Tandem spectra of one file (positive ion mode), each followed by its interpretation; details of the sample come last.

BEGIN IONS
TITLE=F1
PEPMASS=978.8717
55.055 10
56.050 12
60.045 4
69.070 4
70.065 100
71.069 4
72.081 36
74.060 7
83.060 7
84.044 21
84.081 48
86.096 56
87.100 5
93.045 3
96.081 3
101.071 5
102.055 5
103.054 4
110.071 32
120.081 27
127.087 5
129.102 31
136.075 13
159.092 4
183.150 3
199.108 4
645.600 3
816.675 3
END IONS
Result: Fragments with one fitting formula: 136.075 C8H10NO+, 129.102 C6H13N2O+, 127.087 C6H11N2O+, 120.081 C8H10N+, 110.071 C5H8N3+, 86.096 C5H12N+, 84.081 C5H10N+, 84.044 C4H6NO+, 83.060 C4H7N2+, 74.060 C3H8NO+, 72.081 C4H10N+, 70.065 C4H8N+, 56.050 C3H6N+, 55.055 C4H7+. Possible markers: 120.081 (phenylalanine immonium), 110.071 (histidine immonium), 86.096 (leucine or isoleucine immonium). No formula scored well. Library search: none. Retention 5.2 min.

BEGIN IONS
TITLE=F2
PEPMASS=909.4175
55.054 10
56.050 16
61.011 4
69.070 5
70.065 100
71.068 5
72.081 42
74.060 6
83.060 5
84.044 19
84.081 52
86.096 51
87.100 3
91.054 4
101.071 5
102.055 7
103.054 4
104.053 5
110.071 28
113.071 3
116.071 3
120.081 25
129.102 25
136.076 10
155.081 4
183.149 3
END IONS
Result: Fragments with one fitting formula: 136.076 C8H10NO+, 129.102 C6H13N2O+, 120.081 C8H10N+, 110.071 C5H8N3+, 102.055 C4H8NO2+, 101.071 C4H9N2O+, 86.096 C5H12N+, 84.081 C5H10N+, 84.044 C4H6NO+, 83.060 C4H7N2+, 74.060 C3H8NO+, 72.081 C4H10N+, 70.065 C4H8N+, 56.050 C3H6N+, 55.054 C4H7+. Possible markers: 120.081 (phenylalanine immonium), 110.071 (histidine immonium), 86.096 (leucine or isoleucine immonium). No formula scored well. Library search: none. Retention 5.2 min.

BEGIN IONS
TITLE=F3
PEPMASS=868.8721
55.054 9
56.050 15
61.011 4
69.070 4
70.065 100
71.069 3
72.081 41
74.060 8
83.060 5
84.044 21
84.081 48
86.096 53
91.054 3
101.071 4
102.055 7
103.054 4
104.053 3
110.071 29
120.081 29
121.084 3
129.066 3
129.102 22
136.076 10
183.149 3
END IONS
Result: Fragments with one fitting formula: 136.076 C8H10NO+, 129.102 C6H13N2O+, 120.081 C8H10N+, 110.071 C5H8N3+, 102.055 C4H8NO2+, 86.096 C5H12N+, 84.081 C5H10N+, 84.044 C4H6NO+, 74.060 C3H8NO+, 72.081 C4H10N+, 70.065 C4H8N+, 56.050 C3H6N+, 55.054 C4H7+. Possible markers: 120.081 (phenylalanine immonium), 110.071 (histidine immonium), 86.096 (leucine or isoleucine immonium). No formula scored well. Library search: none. Retention 5.3 min.

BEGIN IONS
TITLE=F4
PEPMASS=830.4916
55.055 13 C4H7+
56.050 13
61.011 4
69.070 5 C5H9+
70.065 100
71.068 4
72.081 45
74.060 7
83.060 7
84.044 24
84.081 49
86.096 50
87.055 5
91.054 4
91.070 3
95.060 3
101.071 5
102.055 5
104.053 5
110.071 29
112.087 4
113.071 4
120.081 28
129.102 23
136.076 10
183.149 3
201.123 4
END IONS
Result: Best ion formula, uncertain: C42H72NO15+. This ion alone may not settle the call. Estimated probability 0.58. Retention 5.3 min.

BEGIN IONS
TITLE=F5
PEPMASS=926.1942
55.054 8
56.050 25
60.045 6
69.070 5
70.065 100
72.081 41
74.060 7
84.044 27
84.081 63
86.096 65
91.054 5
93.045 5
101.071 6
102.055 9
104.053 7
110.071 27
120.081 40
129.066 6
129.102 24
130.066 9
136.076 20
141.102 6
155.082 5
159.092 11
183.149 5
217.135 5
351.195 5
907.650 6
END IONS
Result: Fragments with one fitting formula: 159.092 C10H11N2+, 136.076 C8H10NO+, 129.102 C6H13N2O+, 129.066 C5H9N2O2+, 120.081 C8H10N+, 110.071 C5H8N3+, 102.055 C4H8NO2+, 101.071 C4H9N2O+, 93.045 C5H5N2+, 91.054 C7H7+, 86.096 C5H12N+, 84.081 C5H10N+, 84.044 C4H6NO+, 74.060 C3H8NO+, 72.081 C4H10N+, 70.065 C4H8N+, 69.070 C5H9+, 60.045 C2H6NO+, 56.050 C3H6N+, 55.054 C4H7+. Possible markers: 136.076 (tyrosine immonium), 120.081 (phenylalanine immonium), 110.071 (histidine immonium). No formula scored well. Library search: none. Retention 5.3 min.

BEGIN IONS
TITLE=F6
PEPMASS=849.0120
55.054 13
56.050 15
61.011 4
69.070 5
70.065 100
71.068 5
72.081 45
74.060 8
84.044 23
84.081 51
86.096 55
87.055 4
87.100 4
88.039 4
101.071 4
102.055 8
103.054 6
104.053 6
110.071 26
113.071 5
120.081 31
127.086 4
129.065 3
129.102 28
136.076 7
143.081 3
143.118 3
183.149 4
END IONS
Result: Fragments with one fitting formula: 136.076 C8H10NO+, 129.102 C6H13N2O+, 120.081 C8H10N+, 113.071 C5H9N2O+, 110.071 C5H8N3+, 103.054 C8H7+, 102.055 C4H8NO2+, 86.096 C5H12N+, 84.081 C5H10N+, 84.044 C4H6NO+, 74.060 C3H8NO+, 72.081 C4H10N+, 70.065 C4H8N+, 69.070 C5H9+, 56.050 C3H6N+, 55.054 C4H7+. Possible markers: 120.081 (phenylalanine immonium), 110.071 (histidine immonium), 86.096 (leucine or isoleucine immonium). No formula scored well. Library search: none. Retention 5.3 min.

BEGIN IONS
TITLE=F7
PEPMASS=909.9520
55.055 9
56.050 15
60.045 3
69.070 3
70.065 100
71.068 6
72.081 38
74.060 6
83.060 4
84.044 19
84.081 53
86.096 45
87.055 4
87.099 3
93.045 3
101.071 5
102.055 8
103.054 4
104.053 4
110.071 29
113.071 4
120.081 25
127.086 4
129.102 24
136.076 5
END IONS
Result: Fragments with one fitting formula: 136.076 C8H10NO+, 129.102 C6H13N2O+, 120.081 C8H10N+, 110.071 C5H8N3+, 102.055 C4H8NO2+, 101.071 C4H9N2O+, 86.096 C5H12N+, 84.081 C5H10N+, 84.044 C4H6NO+, 74.060 C3H8NO+, 72.081 C4H10N+, 70.065 C4H8N+, 56.050 C3H6N+, 55.055 C4H7+. Possible markers: 120.081 (phenylalanine immonium), 110.071 (histidine immonium), 86.096 (leucine or isoleucine immonium). No formula scored well. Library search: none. Retention 5.3 min.

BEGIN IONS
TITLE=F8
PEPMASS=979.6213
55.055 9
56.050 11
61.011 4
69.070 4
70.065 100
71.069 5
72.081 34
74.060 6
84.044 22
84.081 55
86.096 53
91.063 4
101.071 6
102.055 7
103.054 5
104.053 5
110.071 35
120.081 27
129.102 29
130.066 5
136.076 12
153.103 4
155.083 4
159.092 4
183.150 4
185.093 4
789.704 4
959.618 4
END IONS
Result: Fragments with one fitting formula: 130.066 C9H8N+, 120.081 C8H10N+, 110.071 C5H8N3+, 102.055 C4H8NO2+, 101.071 C4H9N2O+, 86.096 C5H12N+, 84.081 C5H10N+, 84.044 C4H6NO+, 74.060 C3H8NO+, 72.081 C4H10N+, 70.065 C4H8N+, 56.050 C3H6N+, 55.055 C4H7+. Possible markers: 120.081 (phenylalanine immonium), 110.071 (histidine immonium), 86.096 (leucine or isoleucine immonium). No formula scored well. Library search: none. Retention 5.3 min.

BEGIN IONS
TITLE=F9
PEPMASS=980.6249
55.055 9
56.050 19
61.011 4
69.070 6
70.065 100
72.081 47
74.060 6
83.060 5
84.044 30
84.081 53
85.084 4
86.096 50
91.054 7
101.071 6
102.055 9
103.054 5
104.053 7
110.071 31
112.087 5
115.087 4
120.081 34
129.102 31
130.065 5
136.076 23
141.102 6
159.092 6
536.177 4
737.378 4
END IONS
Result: Fragments with one fitting formula: 159.092 C10H11N2+, 141.102 C7H13N2O+, 136.076 C8H10NO+, 130.065 C9H8N+, 129.102 C6H13N2O+, 120.081 C8H10N+, 110.071 C5H8N3+, 103.054 C8H7+, 102.055 C4H8NO2+, 101.071 C4H9N2O+, 91.054 C7H7+, 86.096 C5H12N+, 84.081 C5H10N+, 84.044 C4H6NO+, 83.060 C4H7N2+, 74.060 C3H8NO+, 72.081 C4H10N+, 70.065 C4H8N+, 69.070 C5H9+, 56.050 C3H6N+, 55.055 C4H7+. Possible markers: 136.076 (tyrosine immonium), 120.081 (phenylalanine immonium), 110.071 (histidine immonium). No formula scored well. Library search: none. Retention 5.3 min.

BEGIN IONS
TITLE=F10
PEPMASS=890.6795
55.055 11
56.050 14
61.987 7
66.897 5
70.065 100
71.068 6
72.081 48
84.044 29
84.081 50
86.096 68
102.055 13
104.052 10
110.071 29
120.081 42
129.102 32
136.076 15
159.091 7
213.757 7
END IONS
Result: Fragments with one fitting formula: 159.091 C10H11N2+, 136.076 C8H10NO+, 129.102 C6H13N2O+, 120.081 C8H10N+, 110.071 C5H8N3+, 102.055 C4H8NO2+, 86.096 C5H12N+, 84.081 C5H10N+, 84.044 C4H6NO+, 72.081 C4H10N+, 70.065 C4H8N+, 56.050 C3H6N+, 55.055 C4H7+. Possible markers: 120.081 (phenylalanine immonium), 110.071 (histidine immonium), 86.096 (leucine or isoleucine immonium). No formula scored well. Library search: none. Retention 5.3 min.

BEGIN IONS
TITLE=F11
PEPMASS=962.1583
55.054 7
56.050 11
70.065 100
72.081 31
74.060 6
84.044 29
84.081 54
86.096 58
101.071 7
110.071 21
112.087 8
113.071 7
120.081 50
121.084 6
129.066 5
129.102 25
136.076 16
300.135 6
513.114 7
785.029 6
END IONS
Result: Fragments with one fitting formula: 136.076 C8H10NO+, 129.102 C6H13N2O+, 129.066 C5H9N2O2+, 120.081 C8H10N+, 113.071 C5H9N2O+, 112.087 C5H10N3+, 110.071 C5H8N3+, 101.071 C4H9N2O+, 86.096 C5H12N+, 84.081 C5H10N+, 84.044 C4H6NO+, 74.060 C3H8NO+, 72.081 C4H10N+, 70.065 C4H8N+, 56.050 C3H6N+, 55.054 C4H7+. Possible markers: 136.076 (tyrosine immonium), 120.081 (phenylalanine immonium), 110.071 (histidine immonium). No formula scored well. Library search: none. Retention 5.3 min.

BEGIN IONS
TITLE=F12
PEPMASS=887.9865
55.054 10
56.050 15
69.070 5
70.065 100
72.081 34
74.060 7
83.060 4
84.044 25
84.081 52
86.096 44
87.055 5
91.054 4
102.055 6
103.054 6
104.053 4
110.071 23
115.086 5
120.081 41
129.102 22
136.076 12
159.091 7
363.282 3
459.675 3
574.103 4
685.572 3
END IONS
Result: Fragments with one fitting formula: 159.091 C10H11N2+, 136.076 C8H10NO+, 129.102 C6H13N2O+, 120.081 C8H10N+, 115.086 C5H11N2O+, 110.071 C5H8N3+, 103.054 C8H7+, 102.055 C4H8NO2+, 86.096 C5H12N+, 84.081 C5H10N+, 84.044 C4H6NO+, 74.060 C3H8NO+, 72.081 C4H10N+, 70.065 C4H8N+, 56.050 C3H6N+, 55.054 C4H7+. Possible markers: 120.081 (phenylalanine immonium), 110.071 (histidine immonium), 86.096 (leucine or isoleucine immonium). No formula scored well. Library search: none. Retention 5.3 min.

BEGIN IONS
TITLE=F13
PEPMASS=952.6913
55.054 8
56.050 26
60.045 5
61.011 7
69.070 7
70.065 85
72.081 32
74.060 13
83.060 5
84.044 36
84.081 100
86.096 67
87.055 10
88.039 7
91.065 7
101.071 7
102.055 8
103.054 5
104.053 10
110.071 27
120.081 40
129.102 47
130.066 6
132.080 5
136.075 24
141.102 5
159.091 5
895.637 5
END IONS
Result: Fragments with one fitting formula: 159.091 C10H11N2+, 136.075 C8H10NO+, 130.066 C9H8N+, 129.102 C6H13N2O+, 120.081 C8H10N+, 110.071 C5H8N3+, 102.055 C4H8NO2+, 101.071 C4H9N2O+, 88.039 C3H6NO2+, 87.055 C3H7N2O+, 86.096 C5H12N+, 84.081 C5H10N+, 84.044 C4H6NO+, 83.060 C4H7N2+, 74.060 C3H8NO+, 72.081 C4H10N+, 70.065 C4H8N+, 69.070 C5H9+, 56.050 C3H6N+, 55.054 C4H7+. Possible markers: 136.075 (tyrosine immonium), 120.081 (phenylalanine immonium), 110.071 (histidine immonium). No formula scored well. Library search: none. Retention 5.4 min.

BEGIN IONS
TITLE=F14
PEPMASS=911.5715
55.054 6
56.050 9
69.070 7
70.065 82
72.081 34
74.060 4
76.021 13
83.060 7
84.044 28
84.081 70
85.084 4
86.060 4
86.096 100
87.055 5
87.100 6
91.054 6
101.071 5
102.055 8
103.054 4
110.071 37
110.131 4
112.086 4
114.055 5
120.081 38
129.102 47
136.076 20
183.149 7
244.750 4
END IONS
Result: Fragments with one fitting formula: 136.076 C8H10NO+, 129.102 C6H13N2O+, 120.081 C8H10N+, 114.055 C5H8NO2+, 110.071 C5H8N3+, 102.055 C4H8NO2+, 91.054 C7H7+, 87.055 C3H7N2O+, 86.096 C5H12N+, 84.081 C5H10N+, 84.044 C4H6NO+, 83.060 C4H7N2+, 72.081 C4H10N+, 70.065 C4H8N+, 69.070 C5H9+, 56.050 C3H6N+, 55.054 C4H7+. Possible markers: 136.076 (tyrosine immonium), 120.081 (phenylalanine immonium), 110.071 (histidine immonium). No formula scored well. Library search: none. Retention 5.4 min.

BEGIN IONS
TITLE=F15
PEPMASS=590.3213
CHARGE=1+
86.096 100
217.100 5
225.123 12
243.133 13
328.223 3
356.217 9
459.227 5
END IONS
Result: Fragments with one fitting formula: 86.096 C5H12N+. Possible markers: 86.096 (leucine or isoleucine immonium). Tentative formulas, best first: C34H44N3O6+ 0.27. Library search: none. Retention 5.4 min.

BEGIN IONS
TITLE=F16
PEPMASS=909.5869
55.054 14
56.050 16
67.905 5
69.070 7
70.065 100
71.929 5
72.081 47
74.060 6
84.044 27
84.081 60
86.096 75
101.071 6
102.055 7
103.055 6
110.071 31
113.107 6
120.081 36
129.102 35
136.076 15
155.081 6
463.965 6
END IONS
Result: Fragments with one fitting formula: 136.076 C8H10NO+, 129.102 C6H13N2O+, 120.081 C8H10N+, 113.107 C6H13N2+, 110.071 C5H8N3+, 103.055 C8H7+, 102.055 C4H8NO2+, 101.071 C4H9N2O+, 86.096 C5H12N+, 84.081 C5H10N+, 84.044 C4H6NO+, 74.060 C3H8NO+, 72.081 C4H10N+, 70.065 C4H8N+, 69.070 C5H9+, 56.050 C3H6N+, 55.054 C4H7+. Possible markers: 136.076 (tyrosine immonium), 120.081 (phenylalanine immonium), 110.071 (histidine immonium). No formula scored well. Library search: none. Retention 5.4 min.

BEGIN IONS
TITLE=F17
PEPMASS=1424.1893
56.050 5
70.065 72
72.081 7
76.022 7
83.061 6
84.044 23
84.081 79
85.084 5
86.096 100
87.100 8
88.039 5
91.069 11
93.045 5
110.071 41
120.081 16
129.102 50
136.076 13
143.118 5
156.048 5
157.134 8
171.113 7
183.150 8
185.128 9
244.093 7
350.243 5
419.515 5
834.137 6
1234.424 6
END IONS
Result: Fragments with one fitting formula: 171.113 C8H15N2O2+, 157.134 C8H17N2O+, 143.118 C7H15N2O+, 136.076 C8H10NO+, 129.102 C6H13N2O+, 120.081 C8H10N+, 88.039 C3H6NO2+, 86.096 C5H12N+, 84.081 C5H10N+, 84.044 C4H6NO+, 83.061 C4H7N2+, 72.081 C4H10N+, 70.065 C4H8N+, 56.050 C3H6N+. Possible markers: 120.081 (phenylalanine immonium), 86.096 (leucine or isoleucine immonium), 84.081 (lysine or pipecolate immonium). No formula scored well. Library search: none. Retention 5.5 min.

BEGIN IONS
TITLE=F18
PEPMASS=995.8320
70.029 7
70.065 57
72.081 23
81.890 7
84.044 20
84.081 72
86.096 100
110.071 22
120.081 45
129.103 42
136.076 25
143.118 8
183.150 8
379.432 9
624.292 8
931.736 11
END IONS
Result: Fragments with one fitting formula: 143.118 C7H15N2O+, 136.076 C8H10NO+, 129.103 C6H13N2O+, 120.081 C8H10N+, 110.071 C5H8N3+, 86.096 C5H12N+, 84.081 C5H10N+, 84.044 C4H6NO+, 72.081 C4H10N+, 70.065 C4H8N+, 70.029 C3H4NO+. Possible markers: 136.076 (tyrosine immonium), 120.081 (phenylalanine immonium), 110.071 (histidine immonium). No formula scored well. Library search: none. Retention 5.5 min.

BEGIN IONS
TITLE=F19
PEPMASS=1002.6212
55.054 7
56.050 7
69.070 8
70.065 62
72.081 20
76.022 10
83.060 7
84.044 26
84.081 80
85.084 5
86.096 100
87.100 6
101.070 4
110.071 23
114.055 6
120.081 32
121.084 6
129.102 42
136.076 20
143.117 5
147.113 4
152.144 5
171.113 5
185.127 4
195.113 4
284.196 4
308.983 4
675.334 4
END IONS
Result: Fragments with one fitting formula: 136.076 C8H10NO+, 129.102 C6H13N2O+, 120.081 C8H10N+, 114.055 C5H8NO2+, 110.071 C5H8N3+, 86.096 C5H12N+, 84.081 C5H10N+, 84.044 C4H6NO+, 83.060 C4H7N2+, 72.081 C4H10N+, 70.065 C4H8N+, 69.070 C5H9+, 56.050 C3H6N+, 55.054 C4H7+. Possible markers: 136.076 (tyrosine immonium), 120.081 (phenylalanine immonium), 110.071 (histidine immonium). No formula scored well. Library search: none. Retention 5.5 min.

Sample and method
Source: Mus musculus
Mass spectrometer: Q Exactive
Run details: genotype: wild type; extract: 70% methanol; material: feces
Data set: BAAT knockout mouse metabolome
MassIVE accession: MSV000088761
